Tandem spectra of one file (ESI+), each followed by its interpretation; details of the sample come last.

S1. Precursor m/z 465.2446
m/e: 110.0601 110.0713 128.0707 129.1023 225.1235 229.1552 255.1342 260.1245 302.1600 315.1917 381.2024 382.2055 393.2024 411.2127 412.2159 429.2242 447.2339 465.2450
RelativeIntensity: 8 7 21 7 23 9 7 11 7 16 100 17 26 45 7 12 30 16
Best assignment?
Mass differences fit H2O to 447.2339, 2 H2O to 429.2242, 3 H2O to 411.2127. Tentative formulas, best first: C21H33N6O6+ 0.61. Top candidate: [M+H]+ of C21H32N6O6. If C21H33N6O6+: assigned ions: 447.2339 C21H31N6O5+, 429.2242 C21H29N6O4+, 411.2127 C21H27N6O3+, 315.1917 C15H27N2O5+, 302.1600 C14H24NO6+, 260.1245 C10H18N3O5+, 255.1342 C12H19N2O4+, 229.1552 C11H21N2O3+, 225.1235 C11H17N2O3+, 129.1023 C6H13N2O+, 128.0707 C6H10NO2+, 110.0713 C5H8N3+, 110.0601 C6H8NO+. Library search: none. Retention 1.8 min.

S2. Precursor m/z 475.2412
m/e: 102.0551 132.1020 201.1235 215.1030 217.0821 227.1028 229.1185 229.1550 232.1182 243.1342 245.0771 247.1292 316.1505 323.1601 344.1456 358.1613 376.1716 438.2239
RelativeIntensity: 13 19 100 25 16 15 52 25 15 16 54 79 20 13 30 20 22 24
ion: [C4H8NO2+] [C6H14NO2+] [C9H17N2O3+] [C9H15N2O4+] [C8H13N2O5+] [C10H15N2O4+] [C10H17N2O4+] [C11H21N2O3+] [C10H18NO5+] [C11H19N2O4+] [C9H13N2O6+] [C10H19N2O5+] [C13H22N3O6+ (C7H13NO3 lost)] [C16H23N2O5+ (C4H12N2O4 lost)] [C14H22N3O7+ (C6H13NO2 lost)] [C15H24N3O7+ (C5H11NO2 lost)] [C15H26N3O8+ (C5H9NO lost)] -
Best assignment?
Tentative composition C20H35N4O9+. Confidence 0.56. Retention 1.8 min.

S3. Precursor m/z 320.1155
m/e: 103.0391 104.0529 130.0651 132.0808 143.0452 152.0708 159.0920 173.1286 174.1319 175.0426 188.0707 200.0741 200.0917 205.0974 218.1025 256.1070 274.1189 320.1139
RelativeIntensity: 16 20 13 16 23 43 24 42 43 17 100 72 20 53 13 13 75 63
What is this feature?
Small ions: 159.0920 C10H11N2+, 152.0708 C8H10NO2+, 132.0808 C9H10N+, 130.0651 C9H8N+, 103.0391 C4H7O3+. Formula: undetermined. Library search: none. Retention 1.9 min.

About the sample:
Organism: Actinobacteria bacterium OK006
Instrument: Q Exactive
Sample metadata: extract: methanol-water (1:1); material: culture supernatant; medium: R2A; method: C18 reverse phase, positive mode, Q Exactive; strain: Actinobacteria bacterium OK006
Project: Populus trees 153 microbial isolates
Repository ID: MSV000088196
